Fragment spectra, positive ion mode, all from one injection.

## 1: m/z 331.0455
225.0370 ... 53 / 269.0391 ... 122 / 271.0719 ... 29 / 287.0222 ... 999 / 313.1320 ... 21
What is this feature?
Formula candidates: C11H16NaO8S+ (score 0.15, explains 61%). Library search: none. Observed at 135 s.

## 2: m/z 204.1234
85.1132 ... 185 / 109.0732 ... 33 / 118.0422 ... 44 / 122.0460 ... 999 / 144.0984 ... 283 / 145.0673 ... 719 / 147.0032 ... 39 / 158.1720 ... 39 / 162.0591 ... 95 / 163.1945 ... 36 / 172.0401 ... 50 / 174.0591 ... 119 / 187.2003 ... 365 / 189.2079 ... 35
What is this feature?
Ion formula C9H18NO4+; adduct and structure open. This scan alone may not settle the call. Some main peaks are unassigned, so the spectrum may be mixed. Observed at 152 s.

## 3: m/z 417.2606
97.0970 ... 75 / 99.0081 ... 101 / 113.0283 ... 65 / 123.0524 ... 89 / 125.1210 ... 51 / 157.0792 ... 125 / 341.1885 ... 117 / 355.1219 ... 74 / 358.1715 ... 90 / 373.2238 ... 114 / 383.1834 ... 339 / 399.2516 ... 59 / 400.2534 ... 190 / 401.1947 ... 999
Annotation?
Ion formula probably C23H38NaO5+. Some main peaks are unassigned, so the spectrum may be mixed. Observed at 242 s.

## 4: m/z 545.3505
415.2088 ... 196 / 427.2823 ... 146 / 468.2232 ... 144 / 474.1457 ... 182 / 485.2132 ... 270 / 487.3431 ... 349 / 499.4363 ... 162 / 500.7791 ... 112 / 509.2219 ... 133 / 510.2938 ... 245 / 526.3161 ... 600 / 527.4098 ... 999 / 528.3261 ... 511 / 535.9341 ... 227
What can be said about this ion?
Mass differences fit NH3 to 528.3261. Formula: undetermined. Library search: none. Observed at 358 s.

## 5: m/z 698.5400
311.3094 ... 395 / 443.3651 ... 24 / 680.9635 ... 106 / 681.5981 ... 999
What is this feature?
Ion formula probably C36H76NO11+. This scan alone may not settle the call. Some main peaks are unassigned, so the spectrum may be mixed. Observed at 644 s.

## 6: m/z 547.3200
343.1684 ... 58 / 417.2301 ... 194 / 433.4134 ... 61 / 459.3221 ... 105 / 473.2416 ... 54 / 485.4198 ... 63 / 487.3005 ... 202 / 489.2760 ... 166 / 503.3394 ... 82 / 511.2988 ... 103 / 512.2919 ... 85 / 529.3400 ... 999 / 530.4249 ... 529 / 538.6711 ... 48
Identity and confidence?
Mass differences fit 2 H2O to 511.2988, C2H4O2 to 487.3005. Formula: undetermined. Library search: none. Observed at 761 s.

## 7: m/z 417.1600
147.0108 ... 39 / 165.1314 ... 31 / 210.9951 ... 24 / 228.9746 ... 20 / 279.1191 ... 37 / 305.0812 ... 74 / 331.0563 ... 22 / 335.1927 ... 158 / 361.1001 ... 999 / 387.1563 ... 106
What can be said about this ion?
Ion formula C19H31O6P2+; adduct and structure open. This scan alone may not settle the call. Some main peaks are unassigned, so the spectrum may be mixed. Observed at 1224 s.

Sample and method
Organism: Homo sapiens
Mass spectrometer: LTQ Velos ETD
Material: blood plasma
Method: LC-MS/MS lipidomics, positive mode
Study: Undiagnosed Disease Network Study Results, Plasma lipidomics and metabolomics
